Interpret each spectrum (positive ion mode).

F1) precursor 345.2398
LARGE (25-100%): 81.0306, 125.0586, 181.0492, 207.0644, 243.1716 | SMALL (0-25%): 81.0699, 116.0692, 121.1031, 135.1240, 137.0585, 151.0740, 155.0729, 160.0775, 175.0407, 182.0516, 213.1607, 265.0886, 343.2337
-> Tentative composition C20H34NaO3+. A better scan would help confirm this. Some main peaks are unassigned, so the spectrum may be mixed. Retention time: 134 s.

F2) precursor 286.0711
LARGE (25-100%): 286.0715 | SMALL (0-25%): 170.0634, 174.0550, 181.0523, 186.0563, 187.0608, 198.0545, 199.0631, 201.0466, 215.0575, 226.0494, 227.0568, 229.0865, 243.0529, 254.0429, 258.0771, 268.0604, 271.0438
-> C15H12NO5+; most likely C15H11NO5 as [M+H]+. No structure assigned. Retention time: 138 s.

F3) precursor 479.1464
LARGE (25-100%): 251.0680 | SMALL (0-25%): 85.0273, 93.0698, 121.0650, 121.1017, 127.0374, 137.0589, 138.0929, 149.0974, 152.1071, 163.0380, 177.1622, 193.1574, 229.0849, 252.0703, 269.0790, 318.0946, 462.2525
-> Tentative composition C28H24NaO6+. Retention time: 141 s.
Fragment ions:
- 121.0650 C8H9O+
- 121.1017 C9H13+
- 163.0380 C9H7O3+
- 229.0849 C14H13O3+
- 251.0680 C14H12NaO3+
- 269.0790 C14H14NaO4+

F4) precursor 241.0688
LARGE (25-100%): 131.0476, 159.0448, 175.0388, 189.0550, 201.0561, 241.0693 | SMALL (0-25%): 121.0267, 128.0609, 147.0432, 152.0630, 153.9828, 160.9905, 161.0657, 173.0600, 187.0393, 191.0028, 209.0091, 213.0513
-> Tentative composition C9H14NaO6+. A better scan would help confirm this. Some main peaks are unassigned, so the spectrum may be mixed. Retention time: 144 s.

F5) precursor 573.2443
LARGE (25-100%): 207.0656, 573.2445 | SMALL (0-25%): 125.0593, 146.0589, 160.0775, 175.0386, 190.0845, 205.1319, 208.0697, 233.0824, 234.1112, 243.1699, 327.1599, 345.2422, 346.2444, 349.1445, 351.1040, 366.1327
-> Tentative composition C29H37N2O10+. A better scan would help confirm this. Retention time: 146 s.
Fragment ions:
- 125.0593 C7H9O2+
- 146.0589 C9H8NO+
- 175.0386 C10H7O3+
- 207.0656 C11H11O4+
- 233.0824 C16H11NO+•
- 243.1699 C12H23N2O3+
- 327.1599 C20H23O4+
- 345.2422 C22H33O3+
- 351.1040 C12H19N2O10+
- 366.1327 C21H20NO5+
- 573.2445 C29H37N2O10+ (precursor)

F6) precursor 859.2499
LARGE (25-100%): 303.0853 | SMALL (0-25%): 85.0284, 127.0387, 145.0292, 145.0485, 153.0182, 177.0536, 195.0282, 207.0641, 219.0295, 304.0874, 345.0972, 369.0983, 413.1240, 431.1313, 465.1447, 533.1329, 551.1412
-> C37H47O23+; most likely C37H46O23 as [M+H]+. No structure assigned. Retention time: 148 s.
Fragment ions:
- 85.0284 C4H5O2+
- 127.0387 C6H7O3+
- 145.0292 C9H5O2+
- 145.0485 C6H9O4+
- 153.0182 C7H5O4+
- 177.0536 C10H9O3+
- 195.0282 C9H7O5+
- 207.0641 C11H11O4+
- 219.0295 C11H7O5+
- 303.0853 C16H15O6+
- 345.0972 C18H17O7+
- 413.1240 C22H21O8+
- 465.1447 C15H29O16+
- 533.1329 C18H29O18+

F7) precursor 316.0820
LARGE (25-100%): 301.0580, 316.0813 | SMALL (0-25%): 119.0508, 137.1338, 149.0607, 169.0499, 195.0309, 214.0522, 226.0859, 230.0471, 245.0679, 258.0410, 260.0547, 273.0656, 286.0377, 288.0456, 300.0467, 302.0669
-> Tentative composition C16H14NO6+. A better scan would help confirm this. Retention time: 148 s.
Fragment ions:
- 169.0499 C8H9O4+
- 226.0859 C14H12NO2+
- 260.0547 C13H10NO5+
- 301.0580 C15H11NO6+•
- 316.0813 C16H14NO6+ (precursor)

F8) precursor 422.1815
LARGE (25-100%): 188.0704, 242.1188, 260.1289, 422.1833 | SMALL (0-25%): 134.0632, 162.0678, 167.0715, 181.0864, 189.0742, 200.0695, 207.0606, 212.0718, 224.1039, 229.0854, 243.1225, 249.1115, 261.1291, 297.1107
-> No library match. No formula scored well. Neutral losses: C6H10O5 to 260.1289, C6H12O6 to 242.1188. Retention time: 150 s.

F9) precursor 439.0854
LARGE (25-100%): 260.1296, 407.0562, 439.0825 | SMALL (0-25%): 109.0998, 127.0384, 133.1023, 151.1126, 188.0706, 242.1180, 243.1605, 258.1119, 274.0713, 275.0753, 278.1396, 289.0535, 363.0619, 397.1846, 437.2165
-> Tentative composition C17H20NaO12+. A better scan would help confirm this. Retention time: 150 s.

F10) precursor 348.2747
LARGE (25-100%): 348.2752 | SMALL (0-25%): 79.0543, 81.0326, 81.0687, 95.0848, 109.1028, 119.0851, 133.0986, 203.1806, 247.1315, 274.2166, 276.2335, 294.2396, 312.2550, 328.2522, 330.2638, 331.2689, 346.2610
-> Tentative composition C18H38NO5+. A better scan would help confirm this. Retention time: 151 s.

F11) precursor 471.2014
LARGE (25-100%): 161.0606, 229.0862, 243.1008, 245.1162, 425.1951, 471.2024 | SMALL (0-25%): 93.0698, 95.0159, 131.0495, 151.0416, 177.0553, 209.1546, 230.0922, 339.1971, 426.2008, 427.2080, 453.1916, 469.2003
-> [M+H]+ of C26H30O8; best candidate, uncertain: Limonin, CC1(C)OC2CC(=O)OCC23C1CC(=O)C1(C)C3CCC2(C)C(c3ccoc3)OC(=O)C3OC321. Retention time: 153 s.
Fragment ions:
- 93.0698 C7H9+
- 131.0495 C9H7O+
- 177.0553 C10H9O3+
- 229.0862 C14H13O3+
- 243.1008 C15H15O3+
- 245.1162 C15H17O3+
- 425.1951 C25H29O6+
- 453.1916 C26H29O7+
Structure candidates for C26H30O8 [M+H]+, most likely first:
- Limonin, CC1(C)OC2CC(=O)OCC23C1CC(=O)C1(C)C3CCC2(C)C(c3ccoc3)OC(=O)C3OC321 0.58
- CC1(C)OC2CC(=O)OCC23C1CC(=O)C1(C)C3CCC2(C)C(c3ccco3)OC(=O)C3OC321 0.13
- CC1(O)CC2CC(=O)OCC23C1CC(=O)C1(C)C3CCC2(C)C(c3ccoc3)OC(=O)C3OC321 0.03
- something else 0.26

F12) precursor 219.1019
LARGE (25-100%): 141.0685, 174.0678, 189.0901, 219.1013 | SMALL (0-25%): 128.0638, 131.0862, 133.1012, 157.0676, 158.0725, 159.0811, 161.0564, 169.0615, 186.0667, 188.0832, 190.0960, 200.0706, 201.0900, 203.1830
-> Ion formula C13H15O3+; adduct and structure open. Retention time: 154 s.

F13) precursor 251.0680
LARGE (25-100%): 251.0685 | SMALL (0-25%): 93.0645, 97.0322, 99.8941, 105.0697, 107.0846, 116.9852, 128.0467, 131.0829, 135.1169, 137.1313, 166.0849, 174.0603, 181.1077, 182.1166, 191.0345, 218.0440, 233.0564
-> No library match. No formula scored well. Neutral losses: H2O to 233.0564. Small ions: 105.0697 C8H9+. Retention time: 156 s.

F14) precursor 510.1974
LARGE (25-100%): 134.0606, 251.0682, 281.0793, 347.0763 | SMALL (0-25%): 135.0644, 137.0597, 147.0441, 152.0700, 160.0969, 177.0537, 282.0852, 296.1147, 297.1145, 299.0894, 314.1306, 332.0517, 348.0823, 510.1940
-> Tentative composition C24H32NO11+. Retention time: 159 s.
Fragment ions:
- 134.0606 C8H8NO+
- 137.0597 C8H9O2+
- 147.0441 C9H7O2+
- 152.0700 C8H10NO2+
- 160.0969 C7H14NO3+
- 177.0537 C10H9O3+
- 332.0517 C16H12O8+•
- 347.0763 C17H15O8+
- 510.1940 C24H32NO11+ (precursor)

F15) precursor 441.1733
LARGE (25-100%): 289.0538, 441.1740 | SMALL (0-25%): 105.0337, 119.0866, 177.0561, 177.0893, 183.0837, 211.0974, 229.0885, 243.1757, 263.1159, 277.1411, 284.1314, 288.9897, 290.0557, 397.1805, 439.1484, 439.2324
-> Tentative composition C19H30NaO10+. A better scan would help confirm this. Retention time: 160 s.

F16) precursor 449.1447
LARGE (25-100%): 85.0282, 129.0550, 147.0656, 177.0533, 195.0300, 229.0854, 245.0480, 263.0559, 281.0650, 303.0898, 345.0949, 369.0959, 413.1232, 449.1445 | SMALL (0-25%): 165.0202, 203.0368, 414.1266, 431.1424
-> Ion formula C22H25O10+; adduct and structure open. A better scan would help confirm this. Retention time: 163 s.

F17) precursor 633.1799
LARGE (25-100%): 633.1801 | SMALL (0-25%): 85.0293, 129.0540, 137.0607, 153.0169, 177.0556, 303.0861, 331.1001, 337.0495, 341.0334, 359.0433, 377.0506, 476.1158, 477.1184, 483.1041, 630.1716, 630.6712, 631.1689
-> [M+Na]+ of C28H34O15; probably COc1cc(C2CC(=O)c3c(O)cc(OC4OC(CO)C(O)C(O)C4OC4OC(C)C(O)C(O)C4O)cc3O2)ccc1O or a near isomer. Retention time: 164 s.
Fragment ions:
- 85.0293 C4H5O2+
- 129.0540 C6H9O3+
- 303.0861 C16H15O6+
- 331.1001 C12H20NaO9+
- 341.0334 C8H14NaO13+
- 359.0433 C8H16NaO14+
- 377.0506 C17H13O10+
- 476.1158 C19H24O14+•
- 633.1801 C28H34NaO15+ (precursor)
Structure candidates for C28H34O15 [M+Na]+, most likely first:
- Hesperidin, COc1ccc(C2CC(=O)c3c(O)cc(OC4OC(COC5OC(C)C(O)C(O)C5O)C(O)C(O)C4O)cc3O2)cc1O 0.30
- Neohesperidin, COc1ccc(C2CC(=O)c3c(O)cc(OC4OC(CO)C(O)C(O)C4OC4OC(C)C(O)C(O)C4O)cc3O2)cc1O 0.09
- Clematin, COc1cc(C2CC(=O)c3c(O)cc(OC4OC(COC5OC(C)C(O)C(O)C5O)C(O)C(O)C4O)cc3O2)ccc1O 0.07
- COc1cc(C2CC(=O)c3c(O)cc(OC4OC(CO)C(O)C(O)C4OC4OC(C)C(O)C(O)C4O)cc3O2)ccc1O 0.05
- COc1ccc(C=CC(=O)c2c(O)cc(OC3OC(CO)C(O)C(O)C3OC3OC(C)C(O)C(O)C3O)cc2O)cc1O 0.04
- something else 0.45

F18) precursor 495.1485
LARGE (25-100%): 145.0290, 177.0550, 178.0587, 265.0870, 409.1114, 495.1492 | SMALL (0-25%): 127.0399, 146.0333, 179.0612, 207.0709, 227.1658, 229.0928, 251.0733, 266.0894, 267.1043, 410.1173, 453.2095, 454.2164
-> Tentative composition C21H28NaO12+. A better scan would help confirm this. Retention time: 167 s.
Fragment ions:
- 145.0290 C9H5O2+
- 177.0550 C10H9O3+
- 251.0733 C7H16NaO8+
- 495.1492 C21H28NaO12+ (precursor)
Structure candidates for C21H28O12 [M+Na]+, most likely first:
- COc1cc(C=CC(=O)OCC2OC(OC(C)(C)C(=O)O)C(O)C(O)C2O)cc(OC)c1O 0.14
- something else 0.86

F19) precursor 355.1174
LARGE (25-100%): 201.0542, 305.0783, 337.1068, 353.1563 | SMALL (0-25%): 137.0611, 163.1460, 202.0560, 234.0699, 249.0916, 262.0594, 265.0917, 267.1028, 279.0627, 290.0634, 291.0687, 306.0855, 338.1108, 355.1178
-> C20H19O6+; most likely C20H18O6 as [M+H]+. No structure assigned. Retention time: 170 s.

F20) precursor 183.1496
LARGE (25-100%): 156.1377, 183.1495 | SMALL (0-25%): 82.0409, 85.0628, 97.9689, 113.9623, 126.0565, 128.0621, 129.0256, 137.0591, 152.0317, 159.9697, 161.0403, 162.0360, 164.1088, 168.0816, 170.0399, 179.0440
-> Ion formula C10H19N2O+; adduct and structure open. A better scan would help confirm this. Retention time: 171 s.

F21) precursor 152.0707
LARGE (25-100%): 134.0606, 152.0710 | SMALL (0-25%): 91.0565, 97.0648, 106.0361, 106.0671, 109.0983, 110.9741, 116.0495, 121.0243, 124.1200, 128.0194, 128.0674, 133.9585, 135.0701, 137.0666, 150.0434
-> C8H10NO2+; most likely C8H9NO2 as [M+H]+. No structure assigned. A better scan would help confirm this. Retention time: 172 s.
Fragment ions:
- 116.0495 C8H6N+
- 134.0606 C8H8NO+
- 152.0710 C8H10NO2+ (precursor)
Structure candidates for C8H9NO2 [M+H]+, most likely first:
- N-Methylanthranilic Acid, CNc1ccccc1C(=O)O 0.30
- something else 0.70

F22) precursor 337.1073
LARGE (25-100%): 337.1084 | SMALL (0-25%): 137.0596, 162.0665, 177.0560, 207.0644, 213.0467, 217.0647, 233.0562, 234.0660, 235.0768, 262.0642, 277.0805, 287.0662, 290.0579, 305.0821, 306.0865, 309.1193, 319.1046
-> C20H17O5+; most likely C20H16O5 as [M+H]+. No structure assigned. Retention time: 173 s.

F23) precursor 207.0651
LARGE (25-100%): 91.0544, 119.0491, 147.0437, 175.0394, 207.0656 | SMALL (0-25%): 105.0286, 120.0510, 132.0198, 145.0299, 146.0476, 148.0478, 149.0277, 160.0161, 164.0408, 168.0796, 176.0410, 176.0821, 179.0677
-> Likely Sinapic acid, COc1cc(C=CC(=O)O)cc(OC)c1O (C11H12O5, [M+H-H2O]+). Class: Cinnamic acids and derivatives. Retention time: 174 s.
Fragment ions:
- 91.0544 C7H7+ benzyl/tropylium
- 119.0491 C8H7O+
- 147.0437 C9H7O2+ coumaroyl acylium
- 175.0394 C10H7O3+
- 207.0656 C11H11O4+ (precursor)
Structure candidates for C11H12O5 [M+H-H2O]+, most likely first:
- Sinapic acid, COc1cc(C=CC(=O)O)cc(OC)c1O 0.80
- something else 0.20

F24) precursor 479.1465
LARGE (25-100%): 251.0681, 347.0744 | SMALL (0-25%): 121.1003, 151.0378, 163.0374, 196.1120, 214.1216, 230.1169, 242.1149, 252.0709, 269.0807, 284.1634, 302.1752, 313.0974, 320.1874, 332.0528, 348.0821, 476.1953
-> Tentative composition C28H24NaO6+. A better scan would help confirm this. Retention time: 175 s.
Fragment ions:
- 121.1003 C9H13+
- 251.0681 C14H12NaO3+
- 269.0807 C16H13O4+

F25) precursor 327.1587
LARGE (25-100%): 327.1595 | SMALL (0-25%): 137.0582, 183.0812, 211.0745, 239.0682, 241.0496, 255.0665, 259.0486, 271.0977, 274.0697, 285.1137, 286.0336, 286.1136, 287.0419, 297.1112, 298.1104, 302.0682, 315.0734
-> Tentative composition C20H23O4+. Retention time: 176 s.

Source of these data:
Sample origin: Citrus sinensis
Acquired on: maXis 4G
Preparation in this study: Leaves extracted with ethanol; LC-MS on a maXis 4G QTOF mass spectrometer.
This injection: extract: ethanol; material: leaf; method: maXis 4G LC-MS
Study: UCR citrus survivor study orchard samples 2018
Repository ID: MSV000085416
